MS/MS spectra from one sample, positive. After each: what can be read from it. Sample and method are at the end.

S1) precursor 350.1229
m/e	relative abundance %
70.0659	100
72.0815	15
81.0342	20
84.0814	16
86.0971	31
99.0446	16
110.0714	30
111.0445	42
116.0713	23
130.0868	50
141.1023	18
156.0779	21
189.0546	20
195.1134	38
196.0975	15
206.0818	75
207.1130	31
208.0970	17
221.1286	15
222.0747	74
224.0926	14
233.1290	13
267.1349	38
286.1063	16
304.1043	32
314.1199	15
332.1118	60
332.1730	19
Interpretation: Low-mass fragments fit 156.0779 C6H10N3O2+, 130.0868 C6H12NO2+, 116.0713 C5H10NO2+, 111.0445 C6H7O2+, 110.0714 C5H8N3+, 99.0446 C5H7O2+, 86.0971 C5H12N+, 84.0814 C5H10N+, 81.0342 C5H5O+, 72.0815 C4H10N+, 70.0659 C4H8N+. Possible markers: 110.0714 (histidine immonium), 86.0971 (leucine or isoleucine immonium), 84.0814 (lysine or pipecolate immonium). Observed at 6.0 min.

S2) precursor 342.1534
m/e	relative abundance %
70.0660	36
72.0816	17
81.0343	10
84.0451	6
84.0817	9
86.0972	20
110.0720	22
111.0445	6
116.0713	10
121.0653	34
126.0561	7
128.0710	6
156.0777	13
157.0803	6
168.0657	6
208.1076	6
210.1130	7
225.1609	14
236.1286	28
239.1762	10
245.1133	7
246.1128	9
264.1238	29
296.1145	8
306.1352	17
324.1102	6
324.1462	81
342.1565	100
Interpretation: Candidate ion formulas, none certain: C16H24NO7+ (78% of fragment height). The first would be C16H23NO7 as [M+H]+. Assuming C16H24NO7+: main product ions: 324.1462 C16H22NO6+, 306.1352 C16H20NO5+, 296.1145 C14H18NO6+, 264.1238 C14H18NO4+, 246.1128 C14H16NO3+, 236.1286 C13H18NO3+, 210.1130 C11H16NO3+, 168.0657 C8H10NO3+, 128.0710 C6H10NO2+, 126.0561 C6H8NO2+, 121.0653 C8H9O+, 116.0713 C5H10NO2+, 111.0445 C6H7O2+, 86.0972 C5H12N+, 84.0817 C5H10N+, 84.0451 C4H6NO+, 81.0343 C5H5O+, 72.0816 C4H10N+, 70.0660 C4H8N+. Observed at 6.0 min.

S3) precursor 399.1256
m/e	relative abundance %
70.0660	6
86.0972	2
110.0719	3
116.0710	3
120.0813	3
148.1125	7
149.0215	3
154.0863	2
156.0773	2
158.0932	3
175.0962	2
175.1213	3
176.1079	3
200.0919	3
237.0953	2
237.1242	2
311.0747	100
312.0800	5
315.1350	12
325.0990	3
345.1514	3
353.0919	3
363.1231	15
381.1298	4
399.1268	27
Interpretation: Low-mass fragments fit 148.1125 C10H14N+, 70.0660 C4H8N+. Observed at 6.0 min.

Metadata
Source given for the study: cereal vinegar sediment (food)
Mass spectrometer: Q Exactive HF-X
Method: positive mode, HSS T3, Q Exactive HF-X
Material: cereal vinegar sediment
Extract: 80% methanol
Title: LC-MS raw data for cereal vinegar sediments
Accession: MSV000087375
